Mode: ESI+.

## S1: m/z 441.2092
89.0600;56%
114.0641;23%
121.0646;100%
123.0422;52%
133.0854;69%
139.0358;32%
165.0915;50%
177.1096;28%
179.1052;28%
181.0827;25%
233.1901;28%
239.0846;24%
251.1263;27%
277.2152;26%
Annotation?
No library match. No confident formula. Low-mass fragments fit 133.0854 C6H13O3+, 121.0646 C8H9O+, 89.0600 C4H9O2+. Possible markers: 133.0854 (polyethylene glycol unit), 89.0600 (polyethylene glycol unit). RT 10.2 min.

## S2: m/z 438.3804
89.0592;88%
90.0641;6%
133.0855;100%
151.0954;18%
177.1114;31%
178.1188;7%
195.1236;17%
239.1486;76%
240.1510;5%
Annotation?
Likely formula C23H48O6 ([M+NH4]+, ion C23H52NO6+). Likely class: Organooxygen compounds. (p = 0.88). RT 7.5 min.
Peak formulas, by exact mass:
  m/z 151.0954 C6H15O4+
  m/z 239.1486 C10H23O6+
Chance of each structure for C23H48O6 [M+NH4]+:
  2-[2-[2-[2-(2-tridecoxyethoxy)ethoxy]ethoxy]ethoxy]ethanol, CCCCCCCCCCCCCOCCOCCOCCOCCOCCO: 20%
  CCCCCCCCCCCC(C)OCCOCCOCCOCCOCCO (in silico): 11%
  something else: 69%

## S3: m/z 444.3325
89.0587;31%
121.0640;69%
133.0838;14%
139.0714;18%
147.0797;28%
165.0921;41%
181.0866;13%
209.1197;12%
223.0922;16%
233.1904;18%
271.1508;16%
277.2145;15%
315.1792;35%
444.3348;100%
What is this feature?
Likely formula C24H42O6 ([M+NH4]+, ion C24H46NO6+). A better scan would help confirm this. (p = 0.85). RT 10.8 min.
Peak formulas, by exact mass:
  m/z 121.0640 C8H9O+
  m/z 147.0797 C10H11O+
  m/z 181.0866 C10H13O3+
  m/z 209.1197 C15H15N+•
  m/z 233.1904 C16H25O+
  m/z 315.1792 C16H27O6+
  m/z 444.3348 C24H46NO6+ (precursor)
Chance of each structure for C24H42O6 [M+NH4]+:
  CC(C)(C)CC(C)(C)c1ccc(OCCOCCOCCOCCOCCO)cc1: 24%
  CCCCCCCCc1ccc(OCCOCCOCCOCCOCCO)cc1: 3%
  something else: 73%

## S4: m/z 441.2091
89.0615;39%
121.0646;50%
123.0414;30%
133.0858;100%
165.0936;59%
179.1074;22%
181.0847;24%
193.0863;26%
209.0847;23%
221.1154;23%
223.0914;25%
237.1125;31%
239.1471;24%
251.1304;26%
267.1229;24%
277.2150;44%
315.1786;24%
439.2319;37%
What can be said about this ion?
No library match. No confident formula. Low-mass fragments fit 133.0858 C6H13O3+, 121.0646 C8H9O+. Possible markers: 133.0858 (polyethylene glycol unit). RT 10.2 min.

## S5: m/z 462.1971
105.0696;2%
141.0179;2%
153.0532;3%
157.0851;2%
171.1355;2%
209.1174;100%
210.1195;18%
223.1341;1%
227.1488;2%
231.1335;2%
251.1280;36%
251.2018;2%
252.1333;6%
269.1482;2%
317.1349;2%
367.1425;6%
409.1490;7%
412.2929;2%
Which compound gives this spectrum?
Best ion formula, uncertain: C20H32NO11+. Another ion of the same compound would help confirm this. (p = 0.87). RT 4.7 min.
Peak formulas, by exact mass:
  m/z 209.1174 C12H17O3+
  m/z 251.1280 C14H19O4+
  m/z 409.1490 C20H25O9+ (2 H2O + NH3 lost)

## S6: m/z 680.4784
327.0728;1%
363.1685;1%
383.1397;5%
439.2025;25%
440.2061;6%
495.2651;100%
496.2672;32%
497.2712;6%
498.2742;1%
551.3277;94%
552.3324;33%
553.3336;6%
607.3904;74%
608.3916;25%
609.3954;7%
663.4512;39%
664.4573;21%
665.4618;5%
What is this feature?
[M+NH4]+ of C42H63O4P, probably Tris(2,4-di-tert-butylphenyl)phosphate, CC(C)(C)c1ccc(OP(=O)(Oc2ccc(C(C)(C)C)cc2C(C)(C)C)Oc2ccc(C(C)(C)C)cc2C(C)(C)C)c(C(C)(C)C)c1. Likely class: Organic phosphoric acids and derivatives. (p = 0.80). RT 10.9 min.
Peak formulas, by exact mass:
  m/z 383.1397 C22H24O4P+
  m/z 439.2025 C26H32O4P+
  m/z 495.2651 C30H40O4P+
  m/z 551.3277 C34H48O4P+
  m/z 607.3904 C38H56O4P+ (C4H11N lost)
  m/z 663.4512 C42H64O4P+ (NH3 lost)
Chance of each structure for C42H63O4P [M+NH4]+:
  Tris(2,4-di-tert-butylphenyl)phosphate, CC(C)(C)c1ccc(OP(=O)(Oc2ccc(C(C)(C)C)cc2C(C)(C)C)Oc2ccc(C(C)(C)C)cc2C(C)(C)C)c(C(C)(C)C)c1: 80%
  something else: 20%

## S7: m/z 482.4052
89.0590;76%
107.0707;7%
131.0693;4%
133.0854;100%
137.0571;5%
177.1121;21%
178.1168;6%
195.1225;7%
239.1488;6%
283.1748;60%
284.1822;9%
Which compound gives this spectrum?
Likely formula C25H52O7 ([M+NH4]+, ion C25H56NO7+). Likely class: Organooxygen compounds. (p = 0.88). RT 7.5 min.
Peak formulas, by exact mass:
  m/z 107.0707 C4H11O3+
  m/z 131.0693 C6H11O3+
  m/z 195.1225 C8H19O5+
  m/z 239.1488 C10H23O6+
  m/z 283.1748 C12H27O7+
Chance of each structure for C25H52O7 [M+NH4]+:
  CCCCCCCCCCCCCOCCOCCOCCOCCOCCOCCO: 27%
  CCCCCCCCCCCC(C)OCCOCCOCCOCCOCCOCCO (in silico): 8%
  something else: 65%

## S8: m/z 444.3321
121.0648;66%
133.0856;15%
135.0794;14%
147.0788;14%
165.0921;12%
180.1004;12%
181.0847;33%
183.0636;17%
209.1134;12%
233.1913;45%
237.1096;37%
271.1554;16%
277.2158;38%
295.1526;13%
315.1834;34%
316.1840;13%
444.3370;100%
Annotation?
Likely formula C24H42O6 ([M+NH4]+, ion C24H46NO6+). RT 10.2 min.

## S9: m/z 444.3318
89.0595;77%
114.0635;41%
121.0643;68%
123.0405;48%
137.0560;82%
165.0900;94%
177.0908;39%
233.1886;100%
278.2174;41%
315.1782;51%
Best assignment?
Composition C24H46NO6+; not identified further. RT 9.7 min.

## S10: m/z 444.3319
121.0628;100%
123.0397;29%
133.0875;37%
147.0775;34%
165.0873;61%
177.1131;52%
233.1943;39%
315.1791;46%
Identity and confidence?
Best ion formula, uncertain: C24H46NO6+. The call may need more than this one scan. RT 11.3 min.

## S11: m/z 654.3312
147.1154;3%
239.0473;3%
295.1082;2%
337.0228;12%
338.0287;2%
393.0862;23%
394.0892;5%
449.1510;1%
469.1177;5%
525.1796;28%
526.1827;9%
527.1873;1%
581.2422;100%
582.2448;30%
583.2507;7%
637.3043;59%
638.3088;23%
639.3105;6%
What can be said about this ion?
Best ion formula, uncertain: C33H54NO8P2+. The call may need more than this one scan. (p = 0.58). RT 8.1 min.
Peak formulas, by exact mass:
  m/z 337.0228 C11H15O8P2+
  m/z 393.0862 C15H23O8P2+
  m/z 469.1177 C21H27O8P2+
  m/z 525.1796 C25H35O8P2+
  m/z 581.2422 C29H43O8P2+ (C4H11N lost)
  m/z 637.3043 C33H51O8P2+ (NH3 lost)
Chance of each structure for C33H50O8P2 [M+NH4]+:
  CC(C)(C)c1ccc(OP2(=O)OCC3(CO2)COP(=O)(Oc2ccc(C(C)(C)C)cc2C(C)(C)C)OC3)c(C(C)(C)C)c1: 30%
  something else: 70%

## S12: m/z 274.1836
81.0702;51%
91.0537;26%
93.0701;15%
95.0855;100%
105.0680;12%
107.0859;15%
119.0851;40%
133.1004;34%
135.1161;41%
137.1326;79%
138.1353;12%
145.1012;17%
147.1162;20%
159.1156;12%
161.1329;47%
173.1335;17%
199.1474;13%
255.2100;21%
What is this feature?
Best ion formula, uncertain: C14H28NO2S+. (p = 0.71). RT 4.8 min.
Peak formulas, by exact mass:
  m/z 81.0702 C6H9+
  m/z 91.0537 C7H7+
  m/z 93.0701 C7H9+
  m/z 95.0855 C7H11+
  m/z 107.0859 C8H11+
  m/z 119.0851 C9H11+
  m/z 133.1004 C10H13+
  m/z 135.1161 C10H15+
  m/z 137.1326 C10H17+
  m/z 145.1012 C11H13+
  m/z 147.1162 C11H15+
  m/z 161.1329 C12H17+

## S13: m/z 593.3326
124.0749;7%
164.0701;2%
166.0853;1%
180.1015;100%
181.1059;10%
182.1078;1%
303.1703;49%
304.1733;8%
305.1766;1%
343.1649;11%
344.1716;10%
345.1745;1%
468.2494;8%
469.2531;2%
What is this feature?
[M+H]+ of C33H44N4O6; best candidate, uncertain: Urobilinogen, CCC1=C(C)C(Cc2[nH]c(Cc3[nH]c(CC4NC(=O)C(C)=C4CC)c(C)c3CCC(=O)O)c(CCC(=O)O)c2C)NC1=O. Likely class: Tetrapyrroles and derivatives. (p = 0.69). RT 5.2 min.
Peak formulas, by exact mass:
  m/z 124.0749 C7H10NO+
  m/z 180.1015 C10H14NO2+
  m/z 303.1703 C17H23N2O3+
  m/z 343.1649 C19H23N2O4+
  m/z 468.2494 C26H34N3O5+
Chance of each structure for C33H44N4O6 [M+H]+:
  Urobilinogen, CCC1=C(C)C(Cc2[nH]c(Cc3[nH]c(CC4NC(=O)C(C)=C4CC)c(C)c3CCC(=O)O)c(CCC(=O)O)c2C)NC1=O: 69%
  CCC1=C(C)C(Cc2[nH]c(Cc3[nH]c(CC4NC(=O)C(CC)=C4C)c(C)c3CCC(=O)O)c(CCC(=O)O)c2C)NC1=O: 6%
  something else: 25%

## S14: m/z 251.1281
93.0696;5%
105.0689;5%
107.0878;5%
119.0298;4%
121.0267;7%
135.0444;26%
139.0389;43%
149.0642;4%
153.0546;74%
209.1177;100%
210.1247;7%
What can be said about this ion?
Likely formula C14H18O4 ([M+H]+, ion C14H19O4+). (p = 0.79). RT 4.7 min.
Peak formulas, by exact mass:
  m/z 93.0696 C7H9+
  m/z 105.0689 C8H9+
  m/z 135.0444 C8H7O2+
  m/z 139.0389 C7H7O3+
  m/z 153.0546 C8H9O3+ (C6H10O lost)
  m/z 209.1177 C12H17O3+ (C2H2O lost)

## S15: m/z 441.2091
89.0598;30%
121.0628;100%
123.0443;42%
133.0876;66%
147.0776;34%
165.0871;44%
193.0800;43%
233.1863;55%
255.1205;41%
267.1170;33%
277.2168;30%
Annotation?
Likely formula C20H34O9 ([M+Na]+, ion C20H34NaO9+). A better scan would help confirm this. (p = 0.79). RT 11.5 min.
Peak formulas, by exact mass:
  m/z 89.0598 C4H9O2+
  m/z 121.0628 C6H10NaO+
  m/z 123.0443 C7H7O2+
  m/z 147.0776 C8H12NaO+
  m/z 233.1863 C14H26NaO+
  m/z 255.1205 C11H20NaO5+
  m/z 277.2168 C18H29O2+

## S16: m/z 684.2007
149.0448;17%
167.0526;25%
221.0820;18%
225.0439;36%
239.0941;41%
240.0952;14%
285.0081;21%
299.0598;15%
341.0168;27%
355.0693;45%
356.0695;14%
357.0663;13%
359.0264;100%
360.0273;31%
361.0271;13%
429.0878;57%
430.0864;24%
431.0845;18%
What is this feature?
Likely siloxane background ion. A better scan would help confirm this. (p = 0.91). RT 11.2 min.

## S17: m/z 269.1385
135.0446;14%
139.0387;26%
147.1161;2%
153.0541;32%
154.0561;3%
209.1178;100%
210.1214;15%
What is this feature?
[M+H]+ of C14H20O5; best candidate, uncertain: CCCCCc1oc(CCC(=O)O)c(C(=O)O)c1C. (p = 0.53). RT 4.7 min.
Peak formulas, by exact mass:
  m/z 135.0446 C8H7O2+
  m/z 139.0387 C7H7O3+
  m/z 153.0541 C8H9O3+
  m/z 209.1178 C12H17O3+ (C2H4O2 lost)
Chance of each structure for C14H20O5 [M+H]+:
  CCCCCc1oc(CCC(=O)O)c(C(=O)O)c1C: 53%
  something else: 47%

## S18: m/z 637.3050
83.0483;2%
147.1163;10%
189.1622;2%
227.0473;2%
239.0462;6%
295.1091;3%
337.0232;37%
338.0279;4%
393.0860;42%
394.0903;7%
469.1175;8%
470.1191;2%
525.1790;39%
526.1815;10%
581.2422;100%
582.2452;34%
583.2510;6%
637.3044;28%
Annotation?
Best ion formula, uncertain: C33H51O8P2+. (p = 0.58). RT 8.1 min.
Peak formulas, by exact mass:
  m/z 147.1163 C11H15+
  m/z 239.0462 C11H12O4P+
  m/z 337.0232 C11H15O8P2+
  m/z 393.0860 C15H23O8P2+
  m/z 469.1175 C21H27O8P2+
  m/z 525.1790 C25H35O8P2+
  m/z 581.2422 C29H43O8P2+ (C4H8 lost)
  m/z 637.3044 C33H51O8P2+ (precursor)
Chance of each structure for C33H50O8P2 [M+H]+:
  CC(C)(C)c1ccc(OP2(=O)OCC3(CO2)COP(=O)(Oc2ccc(C(C)(C)C)cc2C(C)(C)C)OC3)c(C(C)(C)C)c1: 47%
  something else: 53%

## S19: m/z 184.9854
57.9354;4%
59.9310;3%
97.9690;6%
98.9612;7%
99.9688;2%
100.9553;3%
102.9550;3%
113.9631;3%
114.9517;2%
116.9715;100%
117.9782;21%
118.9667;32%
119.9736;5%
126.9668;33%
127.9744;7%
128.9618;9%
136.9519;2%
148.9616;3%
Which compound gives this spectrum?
Likely inorganic or metal-containing ion. (p = 0.80). RT 12.2 min.

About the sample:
Sample origin: Homo sapiens
Instrument: maXis
Study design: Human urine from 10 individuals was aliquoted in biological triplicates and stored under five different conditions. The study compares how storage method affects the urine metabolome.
Material: urine
Treatment: flash freeze
Dataset: Urine Storage Study 5.16.22
Accession: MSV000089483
